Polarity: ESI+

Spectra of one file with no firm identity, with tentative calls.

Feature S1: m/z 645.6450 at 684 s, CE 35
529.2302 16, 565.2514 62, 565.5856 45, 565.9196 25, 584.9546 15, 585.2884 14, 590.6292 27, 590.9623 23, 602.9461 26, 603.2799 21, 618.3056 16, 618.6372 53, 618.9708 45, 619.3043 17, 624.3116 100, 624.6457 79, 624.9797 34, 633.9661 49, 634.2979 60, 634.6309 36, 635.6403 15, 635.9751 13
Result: Reads as inorganic or metal-containing ion. Confidence 0.65.

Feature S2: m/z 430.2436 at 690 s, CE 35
159.0648 7 <C7H11O4+ (piece *CCOC(=O)CCC(=O)OC)>, 176.0914 3, 216.1227 100 <C10H18NO4+>, 217.1262 7, 242.1384 3, 255.1590 2, 298.2009 6 <C16H28NO4+>
Result: Likely COC(=O)CCC(=O)OCCN1C(C)(C)CC(OC(=O)CCC(=O)OC)CC1(C)C (C21H35NO8, [M+H]+). Confidence 0.76.
Possible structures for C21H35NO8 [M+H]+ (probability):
- 0.76 COC(=O)CCC(=O)OCCN1C(C)(C)CC(OC(=O)CCC(=O)OC)CC1(C)C
- 0.24 something else

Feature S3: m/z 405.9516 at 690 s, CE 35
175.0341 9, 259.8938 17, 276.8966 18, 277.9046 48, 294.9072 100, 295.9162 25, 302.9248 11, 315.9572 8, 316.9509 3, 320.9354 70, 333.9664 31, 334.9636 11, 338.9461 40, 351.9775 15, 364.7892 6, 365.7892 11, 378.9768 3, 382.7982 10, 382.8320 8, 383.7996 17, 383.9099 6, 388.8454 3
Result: Reads as inorganic or metal-containing ion. Confidence 0.80.

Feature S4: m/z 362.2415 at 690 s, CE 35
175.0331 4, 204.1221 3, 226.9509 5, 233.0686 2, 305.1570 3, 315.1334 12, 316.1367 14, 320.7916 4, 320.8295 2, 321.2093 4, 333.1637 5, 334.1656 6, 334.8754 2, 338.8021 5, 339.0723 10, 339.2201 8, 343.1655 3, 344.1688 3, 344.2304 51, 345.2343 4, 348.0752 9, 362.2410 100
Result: The ion is C18H33N3NaO3+. Another ion of the same compound would help confirm this.

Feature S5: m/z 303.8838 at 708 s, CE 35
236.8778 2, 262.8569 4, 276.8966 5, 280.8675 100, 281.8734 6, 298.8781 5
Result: Reads as inorganic or metal-containing ion. Confidence 0.80.

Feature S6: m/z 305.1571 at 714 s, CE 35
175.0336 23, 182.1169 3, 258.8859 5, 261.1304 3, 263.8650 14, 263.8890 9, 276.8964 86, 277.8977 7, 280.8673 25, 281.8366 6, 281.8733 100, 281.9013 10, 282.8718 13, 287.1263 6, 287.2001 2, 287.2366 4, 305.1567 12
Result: Tentative composition C12H26NaO7+. Much of the strong signal is not assigned to this ion.

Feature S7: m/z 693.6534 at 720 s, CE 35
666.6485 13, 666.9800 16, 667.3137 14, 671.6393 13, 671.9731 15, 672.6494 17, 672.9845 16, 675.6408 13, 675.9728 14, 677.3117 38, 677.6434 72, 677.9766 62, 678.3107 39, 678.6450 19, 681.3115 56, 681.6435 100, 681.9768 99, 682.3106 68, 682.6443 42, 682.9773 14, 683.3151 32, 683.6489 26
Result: Reads as inorganic or metal-containing ion. Confidence 0.65.

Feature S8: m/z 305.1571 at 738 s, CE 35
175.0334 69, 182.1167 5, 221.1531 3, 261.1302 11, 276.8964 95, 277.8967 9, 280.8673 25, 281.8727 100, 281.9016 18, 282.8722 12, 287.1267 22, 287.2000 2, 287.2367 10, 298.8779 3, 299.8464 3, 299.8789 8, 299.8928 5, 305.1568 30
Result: Tentative composition C12H26NaO7+. Much of the strong signal is not assigned to this ion.

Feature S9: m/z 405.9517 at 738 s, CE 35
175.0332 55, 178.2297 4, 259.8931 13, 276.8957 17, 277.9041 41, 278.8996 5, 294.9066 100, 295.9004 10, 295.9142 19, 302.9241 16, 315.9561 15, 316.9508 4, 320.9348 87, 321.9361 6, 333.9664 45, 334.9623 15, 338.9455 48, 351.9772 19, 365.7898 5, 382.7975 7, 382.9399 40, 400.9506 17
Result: Reads as inorganic or metal-containing ion. Confidence 0.80.

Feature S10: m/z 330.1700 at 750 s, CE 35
150.0911 4, 182.1173 100 <C10H16NO2+>, 183.1207 9
Result: Tentatively Methylecgonine cinnamate, COC(=O)C1C(OC(=O)C=Cc2ccccc2)CC2CCC1N2C (C19H23NO4, [M+H]+). Confidence 0.69.
Possible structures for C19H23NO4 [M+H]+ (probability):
- 0.69 Methylecgonine cinnamate, COC(=O)C1C(OC(=O)C=Cc2ccccc2)CC2CCC1N2C
- 0.31 something else

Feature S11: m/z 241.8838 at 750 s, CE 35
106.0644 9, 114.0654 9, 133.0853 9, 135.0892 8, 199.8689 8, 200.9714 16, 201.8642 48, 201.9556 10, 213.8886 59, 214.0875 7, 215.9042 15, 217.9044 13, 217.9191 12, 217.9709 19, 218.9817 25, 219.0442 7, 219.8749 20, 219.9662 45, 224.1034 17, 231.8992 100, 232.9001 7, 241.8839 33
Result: Reads as inorganic or metal-containing ion. Confidence 0.80.

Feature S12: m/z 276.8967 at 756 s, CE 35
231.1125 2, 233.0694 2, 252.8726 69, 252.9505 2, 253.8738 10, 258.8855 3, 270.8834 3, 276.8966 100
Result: Reads as inorganic or metal-containing ion. Confidence 0.80.

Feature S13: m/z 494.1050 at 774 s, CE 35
269.0739 14 <C15H13N2OS+>, 349.0307 18 <C15H13N2O4S2+>, 350.0339 2, 414.1478 100 <C21H24N3O4S+ loss of SO3>, 415.1508 15
Result: C21H24N3O7S2+; most likely C21H23N3O7S2 as [M+H]+. No structure assigned. Confidence 0.74.

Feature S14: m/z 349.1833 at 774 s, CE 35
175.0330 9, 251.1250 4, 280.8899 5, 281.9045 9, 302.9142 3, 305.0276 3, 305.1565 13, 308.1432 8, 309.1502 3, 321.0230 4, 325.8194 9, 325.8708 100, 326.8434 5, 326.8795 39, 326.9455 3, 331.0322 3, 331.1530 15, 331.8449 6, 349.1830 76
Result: Tentative composition C14H30NaO8+. Much of the strong signal is not assigned to this ion.

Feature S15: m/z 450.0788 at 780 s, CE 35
269.0741 4 <C15H13N2OS+>, 370.1217 100 <C19H20N3O3S+ loss of SO3>, 371.1249 16, 391.0829 5, 393.2090 8, 394.1301 3
Result: C19H20N3O6S2+; most likely C19H19N3O6S2 as [M+H]+. No structure assigned. Confidence 0.88.

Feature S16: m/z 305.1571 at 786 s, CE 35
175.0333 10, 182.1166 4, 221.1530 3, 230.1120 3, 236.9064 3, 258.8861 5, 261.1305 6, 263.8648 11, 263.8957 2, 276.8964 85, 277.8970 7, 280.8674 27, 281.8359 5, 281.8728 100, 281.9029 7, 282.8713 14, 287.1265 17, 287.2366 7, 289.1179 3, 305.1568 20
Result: Tentative composition C12H26NaO7+. Much of the strong signal is not assigned to this ion.

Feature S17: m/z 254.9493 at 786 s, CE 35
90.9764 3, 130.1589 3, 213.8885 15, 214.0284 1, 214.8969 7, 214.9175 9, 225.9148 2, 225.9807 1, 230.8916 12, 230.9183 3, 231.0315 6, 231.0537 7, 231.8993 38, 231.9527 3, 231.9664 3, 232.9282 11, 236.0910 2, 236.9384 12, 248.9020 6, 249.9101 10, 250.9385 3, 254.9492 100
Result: Reads as inorganic or metal-containing ion. Confidence 0.65.

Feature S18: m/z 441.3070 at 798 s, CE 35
169.1331 33 <C9H17N2O+>, 197.1280 71 <C10H17N2O2+>, 198.1316 5, 245.1855 64 <C12H25N2O3+>, 246.1895 4, 265.1057 4, 265.1404 8, 271.1536 3, 310.2121 100 <C16H28N3O3+>, 311.2156 10, 315.1563 18, 315.1797 30 <C14H25N3O5+•>, 316.1831 3, 328.2228 4 <C16H30N3O4+>, 360.9668 5, 372.9794 6, 395.2463 4, 395.3008 6 <C21H39N4O3+ loss of CH2O2>, 413.0322 7, 423.1277 3, 423.2960 10 <C22H39N4O4+ loss of H2O>
Result: Tentative composition C22H41N4O5+. Confidence 0.68.

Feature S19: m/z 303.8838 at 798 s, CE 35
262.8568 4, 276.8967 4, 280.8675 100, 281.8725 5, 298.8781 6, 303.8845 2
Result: Reads as inorganic or metal-containing ion. Confidence 0.80.

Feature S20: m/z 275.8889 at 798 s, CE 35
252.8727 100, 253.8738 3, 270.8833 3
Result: Reads as inorganic or metal-containing ion. Confidence 0.80.

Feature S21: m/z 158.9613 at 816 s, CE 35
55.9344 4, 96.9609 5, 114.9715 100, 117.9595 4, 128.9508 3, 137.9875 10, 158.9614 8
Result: Reads as inorganic or metal-containing ion. Confidence 0.80.

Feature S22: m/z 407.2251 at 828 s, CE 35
349.1826 1 <C14H30NaO8+ loss of C3H6O>, 363.1984 2 <C15H32NaO8+ loss of C2H4O>, 389.1132 1, 389.2536 1, 397.6859 1, 407.2250 100 <precursor>
Result: Tentatively COCCOCCOCCOCCOCCOCCOCCOCCO (C17H36O9, [M+Na]+). Confidence 0.52.
Possible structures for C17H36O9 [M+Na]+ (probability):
- 0.52 COCCOCCOCCOCCOCCOCCOCCOCCO
- 0.48 something else
